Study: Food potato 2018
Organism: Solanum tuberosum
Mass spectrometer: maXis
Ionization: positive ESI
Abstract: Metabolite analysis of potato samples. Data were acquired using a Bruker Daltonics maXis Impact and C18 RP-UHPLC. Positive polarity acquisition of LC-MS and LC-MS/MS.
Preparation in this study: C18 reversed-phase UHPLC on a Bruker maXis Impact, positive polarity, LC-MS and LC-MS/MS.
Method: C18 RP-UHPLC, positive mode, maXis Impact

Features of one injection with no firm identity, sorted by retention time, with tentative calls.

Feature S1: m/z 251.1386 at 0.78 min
strong (>30%): 135.043 [C8H7O2+] 163.038 [C9H7O3+ caffeoyl acylium]
medium (5-30%): 117.033 [C8H5O+] 145.027 164.042
weak (<5%): 89.038 [C7H5+] 107.049 136.047 146.031 234.112
Annotation: [M+H]+ of C13H18N2O3, probably Caffeoyl putrescin, NCCCCNC(=O)C=Cc1ccc(O)c(O)c1.
Structure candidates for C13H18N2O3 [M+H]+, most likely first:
  Caffeoyl putrescin, NCCCCNC(=O)C=Cc1ccc(O)c(O)c1 0.88
  something else 0.12

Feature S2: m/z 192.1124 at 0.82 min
strong (>30%): 147.090 [C9H11N2+ (CH3NO lost)] 175.123
medium (5-30%): 123.091 [C7H11N2+ (C3H3NO lost)] 132.067 148.096 160.099 173.109 176.124
weak (<5%): 109.076 [C6H9N2+ (C4H5NO lost)] 145.075 [C9H9N2+ (CH5NO lost)]
Annotation: Tentative composition C10H14N3O+.

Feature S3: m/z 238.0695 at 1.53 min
strong (>30%): 112.039 [C5H6NO2+] 149.070 150.054 [C8H8NO2+ (C3H4O3 lost)] 177.101 178.084
medium (5-30%): 94.028 [C5H4NO+] 108.043 [C6H6NO+] 132.042 140.030 202.097
Annotation: Tentative composition C11H12NO5+.

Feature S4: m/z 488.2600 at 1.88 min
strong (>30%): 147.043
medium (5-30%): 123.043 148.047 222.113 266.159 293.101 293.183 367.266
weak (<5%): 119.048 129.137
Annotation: Candidate ion formulas, none certain: C25H39NNaO7+ 0.11.

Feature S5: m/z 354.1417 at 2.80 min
strong (>30%): 130.063 [C9H8N+] 150.052 [C8H8NO2+] 152.068 [C8H10NO2+] 163.037 [C9H7O3+]
medium (5-30%): 163.086 [C9H11N2O+] 225.082 249.101 [C16H13N2O+] 275.117 [C18H15N2O+ (CH5NO3 lost)] 279.109 [C17H15N2O2+ (C2H5NO2 lost)] 281.128 [C17H17N2O2+ (C2H3NO2 lost)]
Annotation: C19H20N3O4+; most likely C19H19N3O4 as [M+H]+. No structure assigned.
Structure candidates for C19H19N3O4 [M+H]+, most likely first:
  Cc1ncc(CO)c(C2NC(C(=O)O)Cc3c2[nH]c2ccccc32)c1O 0.46
  Cc1ncc(CO)c(C=NC(Cc2c[nH]c3ccccc23)C(=O)O)c1O 0.09
  O=C(O)C1=CC(=CC=NC(Cc2c[nH]c3ccccc23)C(=O)O)CCN1 0.03
  something else 0.42

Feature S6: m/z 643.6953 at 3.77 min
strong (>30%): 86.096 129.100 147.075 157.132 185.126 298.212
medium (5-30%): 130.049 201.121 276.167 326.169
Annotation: Fragments with one fitting formula: 86.096 C5H12N+. Often a marker: 86.096 (leucine or isoleucine immonium); isomers are possible.

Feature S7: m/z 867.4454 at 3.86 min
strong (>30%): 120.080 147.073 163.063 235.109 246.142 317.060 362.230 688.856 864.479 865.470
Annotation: Fragments with one fitting formula: 120.080 C8H10N+. Often a marker: 120.080 (phenylalanine immonium); isomers are possible.

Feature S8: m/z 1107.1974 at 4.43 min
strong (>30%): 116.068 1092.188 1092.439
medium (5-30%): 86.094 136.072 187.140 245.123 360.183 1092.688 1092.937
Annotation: Fragments with one fitting formula: 86.094 C5H12N+. Often a marker: 86.094 (leucine or isoleucine immonium); isomers are possible.

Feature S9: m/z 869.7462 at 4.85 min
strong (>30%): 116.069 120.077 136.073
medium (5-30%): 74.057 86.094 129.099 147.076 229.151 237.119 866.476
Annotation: Fragments with one fitting formula: 116.069 C5H10NO2+, 86.094 C5H12N+. Often a marker: 86.094 (leucine or isoleucine immonium); isomers are possible.

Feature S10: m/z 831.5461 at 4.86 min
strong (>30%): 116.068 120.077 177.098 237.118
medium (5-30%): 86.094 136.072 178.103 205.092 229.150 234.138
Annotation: Fragments with one fitting formula: 116.068 C5H10NO2+, 86.094 C5H12N+.
